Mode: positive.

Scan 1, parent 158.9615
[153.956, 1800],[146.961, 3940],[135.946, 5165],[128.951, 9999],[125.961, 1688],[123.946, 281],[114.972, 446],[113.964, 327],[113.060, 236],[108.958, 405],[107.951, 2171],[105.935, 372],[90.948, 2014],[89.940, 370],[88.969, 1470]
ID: Likely inorganic or metal-containing ion. tR 0.5 min.

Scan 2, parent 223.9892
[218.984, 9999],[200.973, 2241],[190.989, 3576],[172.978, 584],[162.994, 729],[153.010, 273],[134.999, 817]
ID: Likely metal adduct ion. tR 0.6 min.

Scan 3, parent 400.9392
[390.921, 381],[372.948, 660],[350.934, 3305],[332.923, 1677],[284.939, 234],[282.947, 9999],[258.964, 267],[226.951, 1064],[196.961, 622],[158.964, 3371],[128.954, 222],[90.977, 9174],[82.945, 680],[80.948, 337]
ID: Likely inorganic or metal-containing ion. tR 0.6 min.

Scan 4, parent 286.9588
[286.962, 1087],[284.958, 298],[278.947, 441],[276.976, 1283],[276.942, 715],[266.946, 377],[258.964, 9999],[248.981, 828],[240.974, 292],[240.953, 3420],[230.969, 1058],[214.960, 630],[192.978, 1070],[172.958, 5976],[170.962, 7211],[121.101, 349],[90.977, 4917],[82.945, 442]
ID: Likely inorganic or metal-containing ion. tR 0.6 min.

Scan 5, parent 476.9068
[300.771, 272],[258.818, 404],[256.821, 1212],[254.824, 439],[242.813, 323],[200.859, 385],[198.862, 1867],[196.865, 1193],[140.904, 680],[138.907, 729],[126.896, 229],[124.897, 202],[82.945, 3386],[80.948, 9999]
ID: Likely inorganic or metal-containing ion. tR 0.6 min.

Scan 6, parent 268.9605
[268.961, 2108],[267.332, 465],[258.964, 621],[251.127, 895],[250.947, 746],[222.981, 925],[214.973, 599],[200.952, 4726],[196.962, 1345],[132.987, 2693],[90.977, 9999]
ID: Likely inorganic or metal-containing ion. tR 0.6 min.

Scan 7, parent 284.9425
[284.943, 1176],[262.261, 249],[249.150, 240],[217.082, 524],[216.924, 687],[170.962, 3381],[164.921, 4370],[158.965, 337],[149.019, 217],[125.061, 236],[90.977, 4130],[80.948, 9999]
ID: Likely inorganic or metal-containing ion. tR 0.6 min.

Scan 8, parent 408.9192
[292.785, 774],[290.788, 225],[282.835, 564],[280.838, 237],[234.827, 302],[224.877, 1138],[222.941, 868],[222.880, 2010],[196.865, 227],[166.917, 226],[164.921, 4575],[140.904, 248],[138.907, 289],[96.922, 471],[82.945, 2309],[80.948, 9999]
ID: Likely inorganic or metal-containing ion. tR 0.6 min.

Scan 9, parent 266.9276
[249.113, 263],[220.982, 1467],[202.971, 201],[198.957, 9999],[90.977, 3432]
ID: Likely inorganic or metal-containing ion. tR 0.6 min.

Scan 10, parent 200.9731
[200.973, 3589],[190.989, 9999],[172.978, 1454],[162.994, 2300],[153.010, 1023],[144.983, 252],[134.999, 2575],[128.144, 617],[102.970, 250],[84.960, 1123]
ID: Reads as calcium adduct ion (CaC8H3NO3+). tR 0.6 min.

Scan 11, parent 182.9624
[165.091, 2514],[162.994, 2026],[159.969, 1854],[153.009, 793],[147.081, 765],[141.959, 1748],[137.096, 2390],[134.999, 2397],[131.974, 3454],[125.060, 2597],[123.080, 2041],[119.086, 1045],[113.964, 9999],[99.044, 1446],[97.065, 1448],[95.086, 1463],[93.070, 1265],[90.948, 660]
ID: Likely inorganic or metal-containing ion. A better scan would help confirm this. tR 0.6 min.

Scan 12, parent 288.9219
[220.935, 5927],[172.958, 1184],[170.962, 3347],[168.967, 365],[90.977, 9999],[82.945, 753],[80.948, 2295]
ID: Likely inorganic or metal-containing ion. tR 0.6 min.

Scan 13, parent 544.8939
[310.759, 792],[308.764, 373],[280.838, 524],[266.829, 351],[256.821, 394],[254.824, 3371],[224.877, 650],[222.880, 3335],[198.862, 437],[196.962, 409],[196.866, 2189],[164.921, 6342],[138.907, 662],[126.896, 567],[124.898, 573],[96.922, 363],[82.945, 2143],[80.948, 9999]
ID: Likely inorganic or metal-containing ion. tR 0.6 min.

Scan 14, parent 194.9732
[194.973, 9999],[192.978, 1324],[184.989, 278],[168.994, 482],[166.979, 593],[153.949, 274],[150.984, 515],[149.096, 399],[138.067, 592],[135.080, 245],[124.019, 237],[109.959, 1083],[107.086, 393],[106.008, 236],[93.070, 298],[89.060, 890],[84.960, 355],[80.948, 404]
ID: Likely inorganic or metal-containing ion. A better scan would help confirm this. tR 0.6 min.

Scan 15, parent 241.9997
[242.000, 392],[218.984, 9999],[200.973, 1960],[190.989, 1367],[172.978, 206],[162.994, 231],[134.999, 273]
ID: Likely inorganic or metal-containing ion. tR 0.5 min.

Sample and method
Source given for the study: environmental samples
Acquired on: Q Exactive
Preparation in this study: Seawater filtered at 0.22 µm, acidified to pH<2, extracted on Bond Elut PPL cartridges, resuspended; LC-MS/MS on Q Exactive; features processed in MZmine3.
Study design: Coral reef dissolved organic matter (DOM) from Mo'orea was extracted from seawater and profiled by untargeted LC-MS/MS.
Method: Q Exactive LC-MS/MS, PPL extract
Material: seawater DOM (PPL extract)
Setting: coral reef, Mo'orea
Project: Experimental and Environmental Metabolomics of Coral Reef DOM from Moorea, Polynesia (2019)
